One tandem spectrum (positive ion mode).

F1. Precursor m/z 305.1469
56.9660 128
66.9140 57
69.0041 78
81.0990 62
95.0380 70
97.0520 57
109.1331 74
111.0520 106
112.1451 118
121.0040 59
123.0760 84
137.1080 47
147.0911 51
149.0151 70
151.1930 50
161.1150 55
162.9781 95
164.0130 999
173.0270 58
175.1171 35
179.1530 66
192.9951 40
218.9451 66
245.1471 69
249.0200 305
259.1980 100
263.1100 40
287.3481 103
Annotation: Best ion formula, uncertain: C14H22N2NaO4+. Another ion of the same compound would help confirm this. Retention 20.0 min.

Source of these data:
Sample origin: Homo sapiens
Instrument: Orbitrap Eclipse
This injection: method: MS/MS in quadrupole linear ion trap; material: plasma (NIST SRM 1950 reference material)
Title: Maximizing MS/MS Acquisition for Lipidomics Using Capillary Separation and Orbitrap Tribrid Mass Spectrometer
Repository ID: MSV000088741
